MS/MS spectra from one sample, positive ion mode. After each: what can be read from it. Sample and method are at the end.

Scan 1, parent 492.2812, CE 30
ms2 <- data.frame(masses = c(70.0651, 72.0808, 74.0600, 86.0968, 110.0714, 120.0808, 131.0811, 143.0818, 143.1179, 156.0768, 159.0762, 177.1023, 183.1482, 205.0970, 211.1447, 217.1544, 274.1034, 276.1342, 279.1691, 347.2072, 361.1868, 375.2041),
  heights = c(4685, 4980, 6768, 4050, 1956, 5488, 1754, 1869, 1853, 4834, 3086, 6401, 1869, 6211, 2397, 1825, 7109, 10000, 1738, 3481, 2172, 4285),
  assignment = c("C4H8N+", "C4H10N+", "C3H8NO+", "C5H12N+", "C5H8N3+", "C8H10N+", "C5H11N2O2+", "C6H11N2O2+", "C7H15N2O+", "C6H10N3O2+", "C6H11N2O3+", "C10H13N2O+", NA, "C11H13N2O2+", "C11H19N2O2+", "C10H21N2O3+", "C10H16N3O6+", "C14H18N3O3+", "C13H21N5O2+•", "C18H27N4O3+", "C18H25N4O4+", NA))
-> Tentative composition C24H38N5O6+. The spectrum may be mixed. Observed at 555 s.

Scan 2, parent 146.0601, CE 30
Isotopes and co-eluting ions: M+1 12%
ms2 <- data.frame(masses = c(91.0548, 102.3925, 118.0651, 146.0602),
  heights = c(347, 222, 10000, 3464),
  assignment = c(NA, NA, "C8H8N+", "precursor"))
-> The ion is C9H8NO+. Class: Indoles and derivatives. Observed at 555 s.

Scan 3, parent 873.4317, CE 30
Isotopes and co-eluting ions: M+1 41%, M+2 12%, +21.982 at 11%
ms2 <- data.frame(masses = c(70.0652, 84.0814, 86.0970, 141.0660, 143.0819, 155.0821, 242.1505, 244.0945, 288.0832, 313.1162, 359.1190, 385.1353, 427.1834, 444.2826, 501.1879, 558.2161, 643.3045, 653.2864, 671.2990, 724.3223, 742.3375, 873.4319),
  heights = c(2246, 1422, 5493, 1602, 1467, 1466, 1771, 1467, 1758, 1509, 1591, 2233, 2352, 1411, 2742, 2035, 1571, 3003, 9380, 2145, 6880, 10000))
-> Low-mass fragments fit 155.0821 C7H11N2O2+, 143.0819 C6H11N2O2+, 141.0660 C6H9N2O2+, 84.0814 C5H10N+, 70.0652 C4H8N+. Observed at 555 s.

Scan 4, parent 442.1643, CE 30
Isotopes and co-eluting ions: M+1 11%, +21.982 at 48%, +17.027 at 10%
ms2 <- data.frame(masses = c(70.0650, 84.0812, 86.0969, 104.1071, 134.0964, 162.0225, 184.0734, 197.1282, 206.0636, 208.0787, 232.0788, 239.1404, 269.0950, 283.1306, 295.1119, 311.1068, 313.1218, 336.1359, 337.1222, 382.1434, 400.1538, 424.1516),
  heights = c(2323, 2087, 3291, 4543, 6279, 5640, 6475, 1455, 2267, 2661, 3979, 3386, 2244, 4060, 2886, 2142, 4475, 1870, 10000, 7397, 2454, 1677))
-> Tentative formulas, best first: C19H28N3O7S+ (90% of fragment height). Mass differences fit C2H2O to 400.1538, C2H4O2 to 382.1434, C5H7NO3 to 313.1218. Low-mass fragments fit 134.0964 C9H12N+, 104.1071 C5H14NO+, 86.0969 C5H12N+, 84.0812 C5H10N+, 70.0650 C4H8N+. Observed at 555 s.

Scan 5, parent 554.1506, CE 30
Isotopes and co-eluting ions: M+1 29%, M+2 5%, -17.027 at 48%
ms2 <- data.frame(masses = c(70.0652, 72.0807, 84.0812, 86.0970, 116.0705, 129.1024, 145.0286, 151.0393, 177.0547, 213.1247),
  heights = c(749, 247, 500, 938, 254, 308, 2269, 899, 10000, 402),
  assignment = c(NA, NA, NA, NA, NA, NA, "C9H5O2+", "C8H7O3+", "C10H9O3+", NA))
-> C24H28NO14+; most likely C24H24O14 as [M+NH4]+. No structure assigned. Observed at 556 s.
Chance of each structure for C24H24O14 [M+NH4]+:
0.07 COc1cc(C=CC(=O)OC(C(O)C(=O)O)C(O)C(OC(=O)c2ccc(O)c(OC)c2)C(=O)O)ccc1O (in silico)
0.06 COc1cc(C=CC(=O)OC(C(=O)O)C(O)C(O)C(OC(=O)c2ccc(O)c(OC)c2)C(=O)O)ccc1O (in silico)
0.87 other

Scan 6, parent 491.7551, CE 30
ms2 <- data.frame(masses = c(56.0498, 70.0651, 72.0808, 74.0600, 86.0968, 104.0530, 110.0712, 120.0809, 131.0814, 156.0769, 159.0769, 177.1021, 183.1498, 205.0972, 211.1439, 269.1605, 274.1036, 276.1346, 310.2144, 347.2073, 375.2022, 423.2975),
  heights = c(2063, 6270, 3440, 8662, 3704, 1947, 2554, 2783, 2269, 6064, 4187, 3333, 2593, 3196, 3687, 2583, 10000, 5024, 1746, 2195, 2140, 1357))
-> Low-mass fragments fit 159.0769 C6H11N2O3+, 156.0769 C6H10N3O2+, 131.0814 C5H11N2O2+, 120.0809 C8H10N+, 110.0712 C5H8N3+, 86.0968 C5H12N+, 74.0600 C3H8NO+, 72.0808 C4H10N+, 70.0651 C4H8N+, 56.0498 C3H6N+. The spectrum may be mixed. Observed at 556 s.

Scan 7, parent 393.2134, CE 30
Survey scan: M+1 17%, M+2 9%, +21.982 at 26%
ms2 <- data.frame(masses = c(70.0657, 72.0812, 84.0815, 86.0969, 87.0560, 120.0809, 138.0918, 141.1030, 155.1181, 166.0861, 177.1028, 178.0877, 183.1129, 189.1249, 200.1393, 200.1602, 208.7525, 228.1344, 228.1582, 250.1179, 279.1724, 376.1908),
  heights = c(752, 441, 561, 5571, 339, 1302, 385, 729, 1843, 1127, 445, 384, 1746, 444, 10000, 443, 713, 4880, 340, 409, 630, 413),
  assignment = c("C4H8N+", "C4H10N+", "C5H10N+", "C5H12N+", NA, "C8H10N+", NA, "C7H13N2O+", "C8H15N2O+", "C9H12NO2+", "C10H13N2O+", NA, "C9H15N2O2+", NA, "C9H18N3O2+", NA, NA, "C10H18N3O3+", NA, "C12H16N3O3+", NA, NA))
-> [M+H]+ of C19H28N4O5; a weak lead is Asn-Ile-Phe, CCC(C)C(NC(=O)C(N)CC(N)=O)C(=O)NC(Cc1ccccc1)C(=O)O or something close to it. Class: Polypeptides. Observed at 556 s.
Chance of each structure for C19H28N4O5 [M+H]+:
0.09 Asn-Ile-Phe, CCC(C)C(NC(=O)C(N)CC(N)=O)C(=O)NC(Cc1ccccc1)C(=O)O
0.08 Asn-Leu-Phe, CC(C)CC(NC(=O)C(N)CC(N)=O)C(=O)NC(Cc1ccccc1)C(=O)O
0.83 other

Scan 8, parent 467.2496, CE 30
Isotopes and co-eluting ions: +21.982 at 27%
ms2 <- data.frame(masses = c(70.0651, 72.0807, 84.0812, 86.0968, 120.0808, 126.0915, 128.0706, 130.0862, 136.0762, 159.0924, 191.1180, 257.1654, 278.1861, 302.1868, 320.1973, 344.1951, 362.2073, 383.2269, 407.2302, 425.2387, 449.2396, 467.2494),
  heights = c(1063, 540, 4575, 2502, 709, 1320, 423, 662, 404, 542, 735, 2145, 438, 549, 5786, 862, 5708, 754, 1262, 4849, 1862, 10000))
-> Mass differences fit H2O to 449.2396, C2H2O to 425.2387. Low-mass fragments fit 136.0762 C8H10NO+, 130.0862 C6H12NO2+, 128.0706 C6H10NO2+, 126.0915 C7H12NO+, 120.0808 C8H10N+, 86.0968 C5H12N+, 84.0812 C5H10N+, 72.0807 C4H10N+, 70.0651 C4H8N+. Observed at 556 s.

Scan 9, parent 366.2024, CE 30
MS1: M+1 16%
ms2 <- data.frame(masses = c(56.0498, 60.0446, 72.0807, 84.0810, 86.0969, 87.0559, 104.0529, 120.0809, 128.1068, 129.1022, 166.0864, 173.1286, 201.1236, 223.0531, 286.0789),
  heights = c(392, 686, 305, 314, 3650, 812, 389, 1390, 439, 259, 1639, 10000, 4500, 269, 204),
  assignment = c(NA, "C2H6NO+", NA, NA, "C5H12N+", "C3H7N2O+", NA, "C8H10N+", "C7H14NO+", NA, "C9H12NO2+", "C8H17N2O2+", "C9H17N2O3+", NA, NA))
-> [M+H]+ of C18H27N3O5; a weak lead is Ser-Leu-Phe, CC(C)CC(NC(=O)C(N)CO)C(=O)NC(Cc1ccccc1)C(=O)O or something close to it. Class: Polypeptides. Observed at 557 s.
Chance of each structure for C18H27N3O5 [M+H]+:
0.26 Ser-Leu-Phe, CC(C)CC(NC(=O)C(N)CO)C(=O)NC(Cc1ccccc1)C(=O)O
0.07 Ser-Ile-Phe, CCC(C)C(NC(=O)C(N)CO)C(=O)NC(Cc1ccccc1)C(=O)O
0.67 other

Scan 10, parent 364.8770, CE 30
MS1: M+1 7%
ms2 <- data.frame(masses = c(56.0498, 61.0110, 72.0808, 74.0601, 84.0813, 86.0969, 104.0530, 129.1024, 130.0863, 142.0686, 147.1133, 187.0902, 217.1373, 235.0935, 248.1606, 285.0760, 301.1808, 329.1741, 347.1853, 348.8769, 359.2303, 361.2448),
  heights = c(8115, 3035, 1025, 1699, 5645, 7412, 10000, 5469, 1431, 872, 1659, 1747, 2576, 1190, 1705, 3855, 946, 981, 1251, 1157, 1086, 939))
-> Low-mass fragments fit 147.1133 C6H15N2O2+, 130.0863 C6H12NO2+, 129.1024 C6H13N2O+, 86.0969 C5H12N+, 84.0813 C5H10N+, 74.0601 C3H8NO+, 72.0808 C4H10N+, 56.0498 C3H6N+. Observed at 557 s.

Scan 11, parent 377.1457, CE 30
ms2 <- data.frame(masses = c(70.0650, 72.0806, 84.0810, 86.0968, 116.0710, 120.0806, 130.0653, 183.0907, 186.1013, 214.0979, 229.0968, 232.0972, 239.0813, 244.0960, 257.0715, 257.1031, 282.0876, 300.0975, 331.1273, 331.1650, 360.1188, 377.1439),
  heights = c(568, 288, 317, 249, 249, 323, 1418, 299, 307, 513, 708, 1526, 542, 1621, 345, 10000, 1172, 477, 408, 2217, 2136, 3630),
  assignment = c("C4H8N+", NA, NA, NA, NA, NA, "C9H8N+", NA, NA, "C12H12N3O+", "C13H13N2O2+", "C13H14NO3+", "C14H11N2O2+", NA, NA, NA, "C15H12N3O3+", "C15H14N3O4+", NA, NA, "C17H18N3O6+", "precursor"))
-> Likely Riboflavin, Cc1cc2nc3c(=O)[nH]c(=O)nc-3n(CC(O)C(O)C(O)CO)c2cc1C (C17H20N4O6, [M+H]+). Class: Pteridines and derivatives. Observed at 558 s.
Chance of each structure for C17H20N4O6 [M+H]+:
0.78 Riboflavin, Cc1cc2nc3c(=O)[nH]c(=O)nc-3n(CC(O)C(O)C(O)CO)c2cc1C
0.22 other

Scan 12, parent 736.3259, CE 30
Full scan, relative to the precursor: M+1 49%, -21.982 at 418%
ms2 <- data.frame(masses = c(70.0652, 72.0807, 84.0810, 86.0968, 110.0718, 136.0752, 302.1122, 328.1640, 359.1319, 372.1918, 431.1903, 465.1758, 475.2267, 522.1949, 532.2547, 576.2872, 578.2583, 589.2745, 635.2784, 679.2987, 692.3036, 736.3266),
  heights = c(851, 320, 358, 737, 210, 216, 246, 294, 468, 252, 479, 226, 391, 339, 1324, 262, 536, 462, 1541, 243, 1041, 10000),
  assignment = c("C4H8N+", "C4H10N+", "C5H10N+", "C5H12N+", "C5H8N3+", "C8H10NO+", NA, "C16H23N3NaO3+", NA, NA, NA, NA, NA, NA, NA, "C25H41N6NaO8+•", NA, NA, "C30H40N6NaO8+", NA, NA, "precursor"))
-> C34H47N7NaO10+; most likely C34H47N7O10 as [M+Na]+. No structure assigned. Class: Polypeptides. This ion alone may not settle the call. Observed at 559 s.

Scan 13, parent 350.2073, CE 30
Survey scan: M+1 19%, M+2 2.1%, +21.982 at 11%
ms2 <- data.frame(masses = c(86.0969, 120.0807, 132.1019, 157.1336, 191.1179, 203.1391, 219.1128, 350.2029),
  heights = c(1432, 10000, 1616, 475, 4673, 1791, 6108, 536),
  assignment = c("C5H12N+", "C8H10N+", "C6H14NO2+", "C8H17N2O+", "C11H15N2O+", "C9H19N2O3+", "C12H15N2O2+", NA))
-> [M+H]+ of C18H27N3O4; a weak lead is Ala-Phe-Ile, CCC(C)C(NC(=O)C(Cc1ccccc1)NC(=O)C(C)N)C(=O)O or something close to it. Observed at 559 s.
Chance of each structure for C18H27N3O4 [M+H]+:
0.16 Ala-Phe-Leu, CC(C)CC(NC(=O)C(Cc1ccccc1)NC(=O)C(C)N)C(=O)O
0.12 Ala-Phe-Ile, CCC(C)C(NC(=O)C(Cc1ccccc1)NC(=O)C(C)N)C(=O)O
0.72 other

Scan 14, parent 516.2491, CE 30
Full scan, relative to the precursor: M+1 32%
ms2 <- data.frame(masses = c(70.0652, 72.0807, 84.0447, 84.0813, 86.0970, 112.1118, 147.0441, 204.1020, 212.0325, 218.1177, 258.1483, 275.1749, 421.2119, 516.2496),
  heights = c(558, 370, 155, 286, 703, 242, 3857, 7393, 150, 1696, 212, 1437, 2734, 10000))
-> Tentative formulas, best first: C30H34N3O5+ (93% of fragment height). The first would be C30H33N3O5 as [M+H]+. If C30H34N3O5+: peaks explained: 421.2119 C25H29N2O4+, 275.1749 C16H23N2O2+, 218.1177 C13H16NO2+, 204.1020 C12H14NO2+, 147.0441 C9H7O2+, 86.0970 C5H12N+, 72.0807 C4H10N+, 70.0652 C4H8N+. Observed at 559 s.

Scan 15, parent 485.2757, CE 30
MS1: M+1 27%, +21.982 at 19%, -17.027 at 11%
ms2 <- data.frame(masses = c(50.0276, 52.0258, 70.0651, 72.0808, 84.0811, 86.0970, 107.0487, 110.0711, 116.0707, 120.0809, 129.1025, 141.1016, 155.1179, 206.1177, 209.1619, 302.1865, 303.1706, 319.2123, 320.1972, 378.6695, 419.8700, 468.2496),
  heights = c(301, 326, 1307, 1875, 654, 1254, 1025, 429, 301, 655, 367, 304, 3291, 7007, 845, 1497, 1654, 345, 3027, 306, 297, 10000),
  assignment = c(NA, NA, "C4H8N+", "C4H10N+", "C5H10N+", "C5H12N+", "C7H7O+", "C5H8N3+", NA, "C8H10N+", NA, NA, "C8H15N2O+", "C12H16NO2+", "C7H21N4O3+", "C17H24N3O2+", "C17H23N2O3+", NA, "C17H26N3O3+", NA, NA, "C26H34N3O5+"))
-> Tentative composition C26H37N4O5+. Observed at 561 s.

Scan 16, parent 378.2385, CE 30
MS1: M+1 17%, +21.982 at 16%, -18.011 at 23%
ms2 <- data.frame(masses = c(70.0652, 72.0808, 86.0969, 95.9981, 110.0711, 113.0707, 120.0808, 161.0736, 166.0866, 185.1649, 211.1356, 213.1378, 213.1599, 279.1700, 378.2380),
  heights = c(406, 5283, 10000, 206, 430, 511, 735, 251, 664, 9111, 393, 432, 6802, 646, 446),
  assignment = c("C4H8N+", "C4H10N+", "C5H12N+", NA, "C5H8N3+", "C5H9N2O+", "C8H10N+", NA, "C9H12NO2+", "C10H21N2O+", NA, "C14H17N2+", "C11H21N2O2+", "C15H23N2O3+", "precursor"))
-> [M+H]+ of C20H31N3O4; a weak lead is Ile-Val-Phe, CCC(C)C(N)C(=O)NC(C(=O)NC(Cc1ccccc1)C(=O)O)C(C)C or something close to it. Class: Polypeptides. Observed at 561 s.
Chance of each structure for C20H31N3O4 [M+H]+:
0.26 Ile-Val-Phe, CCC(C)C(N)C(=O)NC(C(=O)NC(Cc1ccccc1)C(=O)O)C(C)C
0.04 Leu-Val-Phe, CC(C)CC(N)C(=O)NC(C(=O)NC(Cc1ccccc1)C(=O)O)C(C)C
0.03 Val-Ile-Phe, CCC(C)C(NC(=O)C(N)C(C)C)C(=O)NC(Cc1ccccc1)C(=O)O
0.67 other

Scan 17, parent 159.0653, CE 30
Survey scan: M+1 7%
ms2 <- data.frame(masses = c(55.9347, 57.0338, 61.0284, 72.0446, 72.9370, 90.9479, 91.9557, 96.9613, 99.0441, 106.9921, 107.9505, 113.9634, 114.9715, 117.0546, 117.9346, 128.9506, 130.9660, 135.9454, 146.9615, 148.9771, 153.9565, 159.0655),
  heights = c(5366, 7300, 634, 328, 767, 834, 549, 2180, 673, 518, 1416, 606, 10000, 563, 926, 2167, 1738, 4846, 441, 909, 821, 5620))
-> The ion is C7H11O4+. Possibly formed in the source. Much of the strong signal is not assigned to this ion. Observed at 562 s.

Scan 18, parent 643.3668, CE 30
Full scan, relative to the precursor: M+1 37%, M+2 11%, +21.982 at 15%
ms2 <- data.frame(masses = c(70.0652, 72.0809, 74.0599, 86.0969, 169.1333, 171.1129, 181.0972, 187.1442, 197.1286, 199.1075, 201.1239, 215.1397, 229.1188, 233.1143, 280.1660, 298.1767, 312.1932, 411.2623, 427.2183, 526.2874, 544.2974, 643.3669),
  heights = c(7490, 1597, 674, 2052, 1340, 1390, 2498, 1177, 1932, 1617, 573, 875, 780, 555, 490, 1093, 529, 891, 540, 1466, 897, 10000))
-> Tentative formulas, best first: C29H51N6O10+ (100% of fragment height). Low-mass fragments fit 171.1129 C8H15N2O2+, 169.1333 C9H17N2O+, 86.0969 C5H12N+, 74.0599 C3H8NO+, 72.0809 C4H10N+, 70.0652 C4H8N+. Observed at 562 s.

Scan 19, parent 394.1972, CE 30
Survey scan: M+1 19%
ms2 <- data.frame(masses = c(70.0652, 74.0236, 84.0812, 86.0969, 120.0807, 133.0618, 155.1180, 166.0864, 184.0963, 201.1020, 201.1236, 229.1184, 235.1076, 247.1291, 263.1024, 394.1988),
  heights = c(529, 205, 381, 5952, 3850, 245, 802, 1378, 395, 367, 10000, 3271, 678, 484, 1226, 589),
  assignment = c("C4H8N+", NA, NA, "C5H12N+", "C8H10N+", NA, "C8H15N2O+", "C9H12NO2+", NA, NA, "C9H17N2O3+", "C10H17N2O4+", "C12H15N2O3+", "C10H19N2O5+", "C13H15N2O4+", "precursor"))
-> [M+H]+ of C19H27N3O6; a weak lead is Asp-Ile-Phe, CCC(C)C(NC(=O)C(N)CC(=O)O)C(=O)NC(Cc1ccccc1)C(=O)O or something close to it. Observed at 563 s.
Chance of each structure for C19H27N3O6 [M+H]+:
0.50 Asp-Ile-Phe, CCC(C)C(NC(=O)C(N)CC(=O)O)C(=O)NC(Cc1ccccc1)C(=O)O
0.07 Asp-Leu-Phe, CC(C)CC(NC(=O)C(N)CC(=O)O)C(=O)NC(Cc1ccccc1)C(=O)O
0.43 other

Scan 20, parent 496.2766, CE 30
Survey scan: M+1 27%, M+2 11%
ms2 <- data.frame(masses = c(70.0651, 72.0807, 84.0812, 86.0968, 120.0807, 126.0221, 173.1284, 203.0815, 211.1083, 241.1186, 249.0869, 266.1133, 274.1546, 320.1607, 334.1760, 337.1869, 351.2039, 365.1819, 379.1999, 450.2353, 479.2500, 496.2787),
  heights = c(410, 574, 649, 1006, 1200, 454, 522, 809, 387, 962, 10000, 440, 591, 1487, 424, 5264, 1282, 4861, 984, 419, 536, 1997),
  assignment = c("C4H8N+", "C4H10N+", "C5H10N+", "C5H12N+", "C8H10N+", NA, "C8H17N2O2+", "C11H11N2O2+", NA, "C11H17N2O4+", "C12H13N2O4+", "C12H16N3O4+", "C15H20N3O2+", "C16H22N3O4+", "C17H24N3O4+", "C16H25N4O4+", "C17H27N4O4+", "C17H25N4O5+", NA, "C21H32N5O6+", "C23H35N4O7+", "precursor"))
-> Tentative composition C23H38N5O7+. The call may need more than this one scan. Observed at 563 s.

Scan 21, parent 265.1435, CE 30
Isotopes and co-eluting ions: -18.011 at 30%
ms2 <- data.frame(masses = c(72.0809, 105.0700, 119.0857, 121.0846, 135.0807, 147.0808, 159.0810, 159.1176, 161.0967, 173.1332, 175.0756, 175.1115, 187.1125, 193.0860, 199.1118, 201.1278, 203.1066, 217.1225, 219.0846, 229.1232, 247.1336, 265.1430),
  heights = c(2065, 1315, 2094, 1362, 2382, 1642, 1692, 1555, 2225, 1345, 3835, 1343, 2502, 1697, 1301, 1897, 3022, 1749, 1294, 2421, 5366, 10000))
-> Mass differences fit H2O to 247.1336, 2 H2O to 229.1232, CH2O2 + H2O to 201.1278, C6H10O4 to 119.0857. Low-mass fragments fit 173.1332 C13H17+, 135.0807 C9H11O+, 119.0857 C9H11+, 105.0700 C8H9+, 72.0809 C4H10N+. Observed at 563 s.

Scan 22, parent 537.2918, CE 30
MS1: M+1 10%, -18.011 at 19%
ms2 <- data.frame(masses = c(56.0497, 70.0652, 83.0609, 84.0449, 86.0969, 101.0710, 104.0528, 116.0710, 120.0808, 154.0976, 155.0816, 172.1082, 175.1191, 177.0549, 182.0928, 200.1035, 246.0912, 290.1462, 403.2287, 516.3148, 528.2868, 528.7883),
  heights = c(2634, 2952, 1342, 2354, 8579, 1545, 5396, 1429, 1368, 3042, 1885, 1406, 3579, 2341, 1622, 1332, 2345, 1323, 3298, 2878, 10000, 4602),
  assignment = c("C3H6N+", "C4H8N+", "C4H7N2+", "C4H6NO+", "C5H12N+", "C4H9N2O+", NA, "C5H10NO2+", "C8H10N+", "C7H12N3O+", "C7H11N2O2+", "C7H14N3O2+", "C6H15N4O2+", "C10H9O3+", "C8H12N3O2+", "C8H14N3O3+", "C17H12NO+", NA, NA, NA, NA, NA))
-> Tentative composition C26H41N4O8+. This ion alone may not settle the call. Observed at 565 s.

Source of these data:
Mass spectrometer: Thermo Q Exactive Orbitrap
Run type: pooled QC
Sample: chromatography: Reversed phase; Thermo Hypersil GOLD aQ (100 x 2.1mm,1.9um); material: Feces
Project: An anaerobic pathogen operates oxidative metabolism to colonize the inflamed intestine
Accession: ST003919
